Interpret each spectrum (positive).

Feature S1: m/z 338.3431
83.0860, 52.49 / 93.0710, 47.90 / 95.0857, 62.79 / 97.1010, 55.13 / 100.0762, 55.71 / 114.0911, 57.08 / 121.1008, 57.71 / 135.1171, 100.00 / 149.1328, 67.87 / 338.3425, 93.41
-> Likely formula C22H43NO ([M+H]+, ion C22H44NO+). Confidence 0.96. RT 586 s.
Peak formulas, by exact mass: 83.0860 C6H11+; 93.0710 C7H9+; 95.0857 C7H11+; 97.1010 C7H13+; 100.0762 C5H10NO+; 114.0911 C6H12NO+; 121.1008 C9H13+; 135.1171 C10H15+; 149.1328 C11H17+; 338.3425 C22H44NO+ (precursor)

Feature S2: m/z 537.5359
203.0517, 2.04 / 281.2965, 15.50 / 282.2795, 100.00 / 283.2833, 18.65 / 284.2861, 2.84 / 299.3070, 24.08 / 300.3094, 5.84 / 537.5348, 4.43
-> Tentatively N-[2-(hexadecanoylamino)ethyl]hexadecanamide, CCCCCCCCCCCCCCCC(=O)NCCNC(=O)CCCCCCCCCCCCCCC or a related isomer (C34H68N2O2, [M+H]+). Class: Fatty Acyls. Confidence 0.68. RT 719 s.
Peak formulas, by exact mass: 281.2965 C18H37N2+; 282.2795 C18H36NO+; 299.3070 C18H39N2O+; 537.5348 C34H69N2O2+ (precursor)
Structure candidates for C34H68N2O2 [M+H]+, most likely first: N-[2-(hexadecanoylamino)ethyl]hexadecanamide, CCCCCCCCCCCCCCCC(=O)NCCNC(=O)CCCCCCCCCCCCCCC, p=0.68; not listed, p=0.32

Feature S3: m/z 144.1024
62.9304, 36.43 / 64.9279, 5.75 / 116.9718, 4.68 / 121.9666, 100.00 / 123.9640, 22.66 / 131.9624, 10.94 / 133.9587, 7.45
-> Reads as inorganic or metal-containing ion. Confidence 0.80. RT 752 s.

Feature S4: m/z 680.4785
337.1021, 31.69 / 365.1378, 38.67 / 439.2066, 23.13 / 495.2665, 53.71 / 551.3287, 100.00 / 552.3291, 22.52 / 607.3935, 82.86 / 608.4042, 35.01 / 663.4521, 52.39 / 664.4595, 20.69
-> [M+NH4]+ of C42H63O4P, probably Tris(2,4-di-tert-butylphenyl)phosphate, CC(C)(C)c1ccc(OP(=O)(Oc2ccc(C(C)(C)C)cc2C(C)(C)C)Oc2ccc(C(C)(C)C)cc2C(C)(C)C)c(C(C)(C)C)c1. RT 711 s.

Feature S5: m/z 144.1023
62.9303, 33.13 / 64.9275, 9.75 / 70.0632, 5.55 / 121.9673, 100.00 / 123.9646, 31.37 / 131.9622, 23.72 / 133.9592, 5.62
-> Reads as inorganic or metal-containing ion. Confidence 0.80. RT 686 s.

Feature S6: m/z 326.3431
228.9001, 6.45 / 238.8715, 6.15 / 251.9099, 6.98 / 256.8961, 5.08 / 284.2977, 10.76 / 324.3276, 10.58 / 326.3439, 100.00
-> Composition C21H44NO+; not identified further. This scan alone may not settle the call. RT 591 s.

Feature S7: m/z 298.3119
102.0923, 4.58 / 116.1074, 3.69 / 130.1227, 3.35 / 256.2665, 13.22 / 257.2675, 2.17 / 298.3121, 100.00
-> Likely formula C19H39NO ([M+H]+, ion C19H40NO+). RT 556 s.

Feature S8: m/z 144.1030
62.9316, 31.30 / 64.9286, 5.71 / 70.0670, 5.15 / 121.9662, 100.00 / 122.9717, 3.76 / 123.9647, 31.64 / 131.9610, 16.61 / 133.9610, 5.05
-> Reads as inorganic or metal-containing ion. Confidence 0.80. RT 785 s.

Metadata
Source given for the study: food metagenome
Instrument: maXis
Preparation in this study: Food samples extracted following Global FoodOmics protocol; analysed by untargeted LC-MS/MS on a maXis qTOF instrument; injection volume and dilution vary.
Method: dilution 1x
Material: Kinsella estates wine 3 a from bottle; b from glass, undrunk; cabernet sauvignon 2012
Title: GFOP - subsets - Qemistree
Repository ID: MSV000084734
